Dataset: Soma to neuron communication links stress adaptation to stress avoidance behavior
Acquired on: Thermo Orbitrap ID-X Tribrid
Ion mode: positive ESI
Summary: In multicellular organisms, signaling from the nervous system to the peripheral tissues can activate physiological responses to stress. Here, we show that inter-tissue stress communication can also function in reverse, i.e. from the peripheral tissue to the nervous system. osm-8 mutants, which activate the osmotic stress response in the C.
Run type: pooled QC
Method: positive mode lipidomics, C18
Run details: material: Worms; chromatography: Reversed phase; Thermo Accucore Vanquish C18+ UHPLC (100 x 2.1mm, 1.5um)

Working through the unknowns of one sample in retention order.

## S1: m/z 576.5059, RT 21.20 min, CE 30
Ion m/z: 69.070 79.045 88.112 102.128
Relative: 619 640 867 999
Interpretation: Best ion formula, uncertain: C37H67O4+. What was isolated is the M+1 isotope of that ion.

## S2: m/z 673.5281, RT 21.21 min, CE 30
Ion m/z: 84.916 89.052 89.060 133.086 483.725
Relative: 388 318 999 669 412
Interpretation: Likely formula C34H70O11 ([M+NH4]+, ion C34H74NO11+). What was isolated is the M+1 isotope of that ion. Estimated probability 0.71.

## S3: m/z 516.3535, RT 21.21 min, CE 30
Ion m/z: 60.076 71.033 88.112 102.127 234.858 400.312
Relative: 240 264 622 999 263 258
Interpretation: Formula candidates: C27H50NO8+ 0.14. Small ions: 102.127 C6H16N+, 88.112 C5H14N+.

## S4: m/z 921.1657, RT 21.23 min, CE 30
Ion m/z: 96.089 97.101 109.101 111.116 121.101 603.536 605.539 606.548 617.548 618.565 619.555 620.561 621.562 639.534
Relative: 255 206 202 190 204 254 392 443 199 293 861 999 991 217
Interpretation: Small ions: 121.101 C9H13+, 111.116 C8H15+, 109.101 C8H13+, 97.101 C7H13+.

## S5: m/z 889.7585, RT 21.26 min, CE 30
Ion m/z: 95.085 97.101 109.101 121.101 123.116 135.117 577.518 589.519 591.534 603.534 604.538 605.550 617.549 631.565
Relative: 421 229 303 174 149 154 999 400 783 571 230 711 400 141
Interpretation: Best ion formula, uncertain: C57H102NaO5+.

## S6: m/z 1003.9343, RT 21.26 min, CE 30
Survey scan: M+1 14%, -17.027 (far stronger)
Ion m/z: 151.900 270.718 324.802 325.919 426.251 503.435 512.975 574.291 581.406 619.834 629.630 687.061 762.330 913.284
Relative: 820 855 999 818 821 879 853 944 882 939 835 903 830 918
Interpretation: Best ion formula, uncertain: C63H123N2O6+. Another ion of the same compound would help confirm this. Much of the strong signal is not assigned to this ion.

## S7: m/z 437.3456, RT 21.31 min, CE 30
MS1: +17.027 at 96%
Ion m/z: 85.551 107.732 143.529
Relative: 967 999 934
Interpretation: Best ion formula, uncertain: C26H46NO4+. What was isolated is the M+1 isotope of that ion.

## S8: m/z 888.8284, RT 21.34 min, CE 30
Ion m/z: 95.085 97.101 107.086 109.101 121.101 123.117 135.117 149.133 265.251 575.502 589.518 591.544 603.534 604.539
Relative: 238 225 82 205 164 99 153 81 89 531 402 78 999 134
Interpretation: Best ion formula, uncertain: C57H108NO5+. What was isolated is the M+2 isotope of that ion. Estimated probability 0.62. The spectrum may be mixed.

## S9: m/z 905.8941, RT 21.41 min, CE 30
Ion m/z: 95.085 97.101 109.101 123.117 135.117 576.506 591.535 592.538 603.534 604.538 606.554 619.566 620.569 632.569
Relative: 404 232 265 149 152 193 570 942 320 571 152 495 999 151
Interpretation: Small ions: 135.117 C10H15+, 123.117 C9H15+, 109.101 C8H13+, 97.101 C7H13+, 95.085 C7H11+.

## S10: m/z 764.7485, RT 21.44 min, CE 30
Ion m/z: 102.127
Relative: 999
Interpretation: Best ion formula, uncertain: C49H98NO4+. Estimated probability 0.64. The spectrum may be mixed.

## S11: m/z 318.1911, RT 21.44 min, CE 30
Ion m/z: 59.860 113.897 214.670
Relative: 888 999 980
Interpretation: Best ion formula, uncertain: C15H28NO6+. Possibly formed in the source. Much of the strong signal is not assigned to this ion.

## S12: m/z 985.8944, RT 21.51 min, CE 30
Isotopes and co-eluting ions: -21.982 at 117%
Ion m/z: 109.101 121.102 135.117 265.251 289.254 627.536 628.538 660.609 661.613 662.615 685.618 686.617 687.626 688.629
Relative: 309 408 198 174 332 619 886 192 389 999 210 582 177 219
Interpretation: Composition C63H118NO6+; not identified further. What was isolated is the M+1 isotope of that ion.

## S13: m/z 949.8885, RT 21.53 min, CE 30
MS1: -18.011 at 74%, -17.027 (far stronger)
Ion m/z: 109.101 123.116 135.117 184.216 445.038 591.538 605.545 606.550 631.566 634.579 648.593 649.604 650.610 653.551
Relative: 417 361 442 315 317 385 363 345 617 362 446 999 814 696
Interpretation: Composition C59H117N2O6+; not identified further. Another ion of the same compound would help confirm this.

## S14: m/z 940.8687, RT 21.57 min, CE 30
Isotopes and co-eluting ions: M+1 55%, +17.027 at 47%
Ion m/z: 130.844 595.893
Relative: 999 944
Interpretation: Best ion formula, uncertain: C61H114NO5+. Another ion of the same compound would help confirm this. Much of the strong signal is not assigned to this ion.

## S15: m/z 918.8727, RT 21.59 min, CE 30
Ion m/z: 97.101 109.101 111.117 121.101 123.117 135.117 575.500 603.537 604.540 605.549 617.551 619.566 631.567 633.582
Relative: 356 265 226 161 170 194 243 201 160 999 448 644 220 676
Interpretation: Small ions: 123.117 C9H15+, 121.101 C9H13+, 111.117 C8H15+, 109.101 C8H13+, 97.101 C7H13+. The spectrum may be mixed.

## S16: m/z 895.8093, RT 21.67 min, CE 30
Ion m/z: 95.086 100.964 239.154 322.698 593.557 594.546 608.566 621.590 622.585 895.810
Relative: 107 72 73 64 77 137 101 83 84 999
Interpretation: Best ion formula, uncertain: C57H108NaO5+. Another ion of the same compound would help confirm this. The spectrum may be mixed.

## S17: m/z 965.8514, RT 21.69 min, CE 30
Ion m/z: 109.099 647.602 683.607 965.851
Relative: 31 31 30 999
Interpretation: Best ion formula, uncertain: C61H114NaO6+. Another ion of the same compound would help confirm this. The spectrum may be mixed.

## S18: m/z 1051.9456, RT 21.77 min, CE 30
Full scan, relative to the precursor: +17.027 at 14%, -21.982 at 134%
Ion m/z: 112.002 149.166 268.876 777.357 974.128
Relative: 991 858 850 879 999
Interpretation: Composition C68H124NO6+; not identified further. What was isolated is the M+1 isotope of that ion.

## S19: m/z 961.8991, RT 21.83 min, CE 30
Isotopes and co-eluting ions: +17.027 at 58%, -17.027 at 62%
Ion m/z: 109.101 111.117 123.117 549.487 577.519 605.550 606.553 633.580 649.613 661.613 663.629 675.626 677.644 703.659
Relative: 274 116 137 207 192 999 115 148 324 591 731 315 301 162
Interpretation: Best ion formula, uncertain: C61H118NO6+.

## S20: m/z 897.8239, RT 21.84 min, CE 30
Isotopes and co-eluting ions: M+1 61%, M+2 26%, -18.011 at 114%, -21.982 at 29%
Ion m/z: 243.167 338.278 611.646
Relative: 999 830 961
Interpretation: Composition C57H110NaO5+; not identified further. Another ion of the same compound would help confirm this. Estimated probability 0.97.

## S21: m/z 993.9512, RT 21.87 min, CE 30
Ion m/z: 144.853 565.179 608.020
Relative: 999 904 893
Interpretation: Best ion formula, uncertain: C62H125N2O6+. Another ion of the same compound would help confirm this. The spectrum may be mixed.

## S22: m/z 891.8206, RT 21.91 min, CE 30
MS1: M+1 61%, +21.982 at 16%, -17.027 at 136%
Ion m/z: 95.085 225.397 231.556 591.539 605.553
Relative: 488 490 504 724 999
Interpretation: Composition C56H108NO6+; not identified further. What was isolated is the M+1 isotope of that ion.

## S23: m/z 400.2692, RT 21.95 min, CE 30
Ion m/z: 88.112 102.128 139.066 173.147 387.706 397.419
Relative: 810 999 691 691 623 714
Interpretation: Best ion formula, uncertain: C21H38NO6+. This scan alone may not settle the call. Much of the strong signal is not assigned to this ion. The spectrum may be mixed.

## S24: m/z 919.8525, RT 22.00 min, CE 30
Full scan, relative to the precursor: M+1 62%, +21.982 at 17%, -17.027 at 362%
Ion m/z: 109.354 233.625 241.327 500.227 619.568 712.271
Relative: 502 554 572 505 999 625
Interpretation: Composition C58H112NO6+; not identified further. What was isolated is the M+1 isotope of that ion.

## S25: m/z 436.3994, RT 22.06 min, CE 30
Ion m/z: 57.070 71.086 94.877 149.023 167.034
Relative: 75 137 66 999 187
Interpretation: Best ion formula, uncertain: C24H54NO5+. The call may need more than this one scan. The spectrum may be mixed.

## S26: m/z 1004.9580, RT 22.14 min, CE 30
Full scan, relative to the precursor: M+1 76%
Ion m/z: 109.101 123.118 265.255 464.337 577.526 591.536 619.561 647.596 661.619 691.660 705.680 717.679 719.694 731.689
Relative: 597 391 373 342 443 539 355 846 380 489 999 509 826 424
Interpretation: Best ion formula, uncertain: C64H126NO6+. This scan alone may not settle the call.

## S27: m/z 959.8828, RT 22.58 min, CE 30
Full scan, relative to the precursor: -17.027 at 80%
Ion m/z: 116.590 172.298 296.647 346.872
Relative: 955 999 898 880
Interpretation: Best ion formula, uncertain: C61H116NO6+. What was isolated is the M+1 isotope of that ion.

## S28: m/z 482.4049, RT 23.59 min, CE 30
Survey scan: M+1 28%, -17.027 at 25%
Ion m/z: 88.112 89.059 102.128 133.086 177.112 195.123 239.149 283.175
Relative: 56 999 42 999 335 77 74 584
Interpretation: Likely formula C25H52O7 ([M+NH4]+, ion C25H56NO7+). Estimated probability 0.89.
Chance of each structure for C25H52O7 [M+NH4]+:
CCCCCCCCCCCCCOCCOCCOCCOCCOCCOCCO, p=0.27
CCCCCCCCCCCC(C)OCCOCCOCCOCCOCCOCCO (in silico), p=0.08
not listed, p=0.65

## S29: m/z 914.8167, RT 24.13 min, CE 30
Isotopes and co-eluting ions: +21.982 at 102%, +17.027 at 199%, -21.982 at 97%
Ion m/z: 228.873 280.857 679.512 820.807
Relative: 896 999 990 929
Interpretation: Best ion formula, uncertain: C58H108NO6+. Much of the strong signal is not assigned to this ion.
